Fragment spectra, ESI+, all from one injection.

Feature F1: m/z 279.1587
57.0706|28 [C4H9+]
149.0233|100 [C8H5O3+ (C8H18O lost)]
150.0266|5
167.0334|2
Call: Tentatively Dibutyl phthalate, CCCCOC(=O)c1ccccc1C(=O)OCCCC or a related isomer (C16H22O4, [M+H]+). RT 10.4 min. CE 30.
Ranked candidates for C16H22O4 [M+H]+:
- Dibutyl phthalate, CCCCOC(=O)c1ccccc1C(=O)OCCCC, p=55%
- Diisobutyl phthalate, CC(C)COC(=O)c1ccccc1C(=O)OCC(C)C, p=11%
- something else, p=34%

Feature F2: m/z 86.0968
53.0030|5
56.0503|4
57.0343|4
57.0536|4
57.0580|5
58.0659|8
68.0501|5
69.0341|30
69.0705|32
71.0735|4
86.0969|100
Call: Likely formula C5H11N ([M+H]+, ion C5H12N+). RT 10.4 min. CE 30.

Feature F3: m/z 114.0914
55.0550|1 [C4H7+ (C2H5NO lost)]
59.0499|2 [C3H7O+ (C3H5N lost)]
68.0501|9 [C4H6N+ (C2H6O lost)]
69.0342|1 [C4H5O+ (C2H7N lost)]
69.0705|7 [C5H9+ (CH3NO lost)]
70.0294|8 [C3H4NO+ (C3H8 lost)]
70.0657|4 [C4H8N+ (C2H4O lost)]
71.0297|17
72.0450|2 [C3H6NO+ (C3H6 lost)]
72.0813|3 [C4H10N+ (C2H2O lost)]
72.9377|1
73.0654|1 [C4H9O+ (C2H3N lost)]
74.0606|3 [C3H8NO+ (C3H4 lost)]
74.0969|1
78.0375|1
79.0548|5 [C6H7+ (H2O + NH3 lost)]
80.0349|11
86.0605|5 [C4H8NO+ (C2H4 lost)]
86.0716|1
87.0446|3
91.0578|6
94.0454|1
96.0084|4
96.0448|2
96.0812|4 [C6H10N+ (H2O lost)]
97.0650|2 [C6H9O+ (NH3 lost)]
98.0238|1
114.0915|100 [C6H12NO+ (precursor)]
Call: Likely formula C6H11NO ([M+H]+, ion C6H12NO+). RT 10.4 min. CE 30.
Ranked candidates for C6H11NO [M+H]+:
- Caprolactam, OC1=NCCCCC1, p=15%
- 2-hydroxyhexanenitrile, CCCCC(O)C#N, p=6%
- something else, p=79%

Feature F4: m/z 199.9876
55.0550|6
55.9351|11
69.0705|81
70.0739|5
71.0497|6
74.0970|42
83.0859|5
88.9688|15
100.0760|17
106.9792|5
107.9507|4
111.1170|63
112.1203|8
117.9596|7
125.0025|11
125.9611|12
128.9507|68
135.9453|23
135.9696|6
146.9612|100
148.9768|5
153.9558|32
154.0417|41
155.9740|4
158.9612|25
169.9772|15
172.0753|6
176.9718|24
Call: Probably not a sample metabolite as such: iron adduct ion, FeC5H8N2O3+. RT 10.4 min. CE 30.

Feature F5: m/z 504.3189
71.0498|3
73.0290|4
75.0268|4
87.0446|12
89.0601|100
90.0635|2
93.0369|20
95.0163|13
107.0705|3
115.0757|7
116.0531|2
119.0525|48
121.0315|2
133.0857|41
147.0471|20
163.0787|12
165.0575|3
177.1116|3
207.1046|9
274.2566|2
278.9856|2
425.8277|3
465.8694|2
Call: Small ions: 115.0757 C6H11O2+, 89.0601 C4H9O2+, 87.0446 C4H7O2+. Commonly read as 89.0601 (polyethylene glycol unit), though other structures fit. RT 10.4 min. CE 30.

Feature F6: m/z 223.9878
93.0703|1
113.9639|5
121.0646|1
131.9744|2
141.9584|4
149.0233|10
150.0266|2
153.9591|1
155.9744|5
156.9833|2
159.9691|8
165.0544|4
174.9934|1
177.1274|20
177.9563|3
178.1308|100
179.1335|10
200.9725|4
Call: Probably not a sample metabolite as such: iron adduct ion, FeC7H8N2O3+. This scan alone may not settle the call. The spectrum may be mixed. RT 10.4 min. CE 30.

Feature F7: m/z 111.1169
55.0550|25 [C4H7+ (C4H8 lost)]
56.0502|2
57.0707|4
67.0549|2
68.0501|11
69.0705|100 [C5H9+ (C3H6 lost)]
70.0657|4
70.0738|4
77.9990|2
82.0531|2
82.0658|2
83.0499|3
83.0608|6
83.0859|4 [C6H11+ (C2H4 lost)]
84.0449|2
84.0811|3
87.0045|56
88.0045|16
89.0022|4
94.0121|2
94.0290|3
96.0097|10
97.0098|23
98.0076|8
99.0136|4
100.0116|2
106.0151|4
111.1169|2 [C8H15+ (precursor)]
Call: Tentative composition C8H15+. The spectrum may be mixed. RT 10.4 min. CE 30.

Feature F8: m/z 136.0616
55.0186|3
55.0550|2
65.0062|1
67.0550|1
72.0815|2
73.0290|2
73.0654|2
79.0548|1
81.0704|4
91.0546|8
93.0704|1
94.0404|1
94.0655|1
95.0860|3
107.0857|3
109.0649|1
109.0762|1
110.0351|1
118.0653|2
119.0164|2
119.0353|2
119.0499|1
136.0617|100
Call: Tentative composition C5H6N5+. RT 10.4 min. CE 30.

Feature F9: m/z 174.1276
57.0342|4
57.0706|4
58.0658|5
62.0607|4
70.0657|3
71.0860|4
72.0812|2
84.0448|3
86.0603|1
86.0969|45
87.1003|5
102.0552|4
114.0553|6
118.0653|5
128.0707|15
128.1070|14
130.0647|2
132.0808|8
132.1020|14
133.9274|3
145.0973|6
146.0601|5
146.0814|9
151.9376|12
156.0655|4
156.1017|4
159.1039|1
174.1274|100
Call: Tentative composition C12H16N+. The spectrum may be mixed. RT 10.4 min. CE 30.

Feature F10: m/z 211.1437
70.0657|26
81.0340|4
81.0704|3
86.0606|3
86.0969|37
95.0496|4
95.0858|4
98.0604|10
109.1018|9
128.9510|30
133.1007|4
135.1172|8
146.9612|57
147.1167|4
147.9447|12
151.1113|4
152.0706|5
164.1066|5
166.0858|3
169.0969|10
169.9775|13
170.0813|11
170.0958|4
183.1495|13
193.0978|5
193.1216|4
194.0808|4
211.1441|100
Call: Tentative composition C11H19N2O2+. RT 10.4 min. CE 30.

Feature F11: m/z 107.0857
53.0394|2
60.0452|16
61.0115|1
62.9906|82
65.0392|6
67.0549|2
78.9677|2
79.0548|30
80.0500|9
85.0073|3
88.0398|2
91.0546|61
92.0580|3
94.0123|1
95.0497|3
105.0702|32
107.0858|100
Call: Ion formula C8H11+; adduct and structure open. RT 10.4 min. CE 30.

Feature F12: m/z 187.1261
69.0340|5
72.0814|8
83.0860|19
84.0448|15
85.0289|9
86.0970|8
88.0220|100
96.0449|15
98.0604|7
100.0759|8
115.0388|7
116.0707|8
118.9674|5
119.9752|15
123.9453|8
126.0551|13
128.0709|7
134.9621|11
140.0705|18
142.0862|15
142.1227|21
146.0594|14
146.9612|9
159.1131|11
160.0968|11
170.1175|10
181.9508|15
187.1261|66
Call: Tentative composition C9H19N2S+. The call may need more than this one scan. The spectrum may be mixed. RT 10.4 min. CE 30.

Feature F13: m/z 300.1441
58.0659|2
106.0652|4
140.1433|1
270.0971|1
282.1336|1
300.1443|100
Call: Mass differences fit H2O to 282.1336. Small ions: 140.1433 C9H18N+, 106.0652 C7H8N+. RT 10.4 min. CE 30.

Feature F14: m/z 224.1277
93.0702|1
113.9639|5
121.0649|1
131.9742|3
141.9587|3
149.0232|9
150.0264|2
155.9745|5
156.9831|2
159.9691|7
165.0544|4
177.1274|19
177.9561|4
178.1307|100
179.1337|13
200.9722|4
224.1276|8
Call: Tentative composition C12H18NO3+. The call may need more than this one scan. Some main peaks are unassigned, so the spectrum may be mixed. The spectrum may be mixed. RT 10.4 min. CE 30.

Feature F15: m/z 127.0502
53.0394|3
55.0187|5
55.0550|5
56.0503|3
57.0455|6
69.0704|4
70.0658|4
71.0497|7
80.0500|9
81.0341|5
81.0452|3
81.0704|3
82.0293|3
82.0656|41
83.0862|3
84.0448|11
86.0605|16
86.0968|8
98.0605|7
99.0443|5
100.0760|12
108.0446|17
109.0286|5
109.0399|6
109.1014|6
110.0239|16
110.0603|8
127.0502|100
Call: Likely formula C5H6N2O2 ([M+H]+, ion C5H7N2O2+). The spectrum may be mixed. RT 10.4 min. CE 30.

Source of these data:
Organism: Mus musculus
Mass spectrometer: Thermo Q Exactive Orbitrap
Material: kidney
Treatment: sham surgery
Time: day 21 after surgery
Strain: C57BL/6
Method: positive mode
Dataset: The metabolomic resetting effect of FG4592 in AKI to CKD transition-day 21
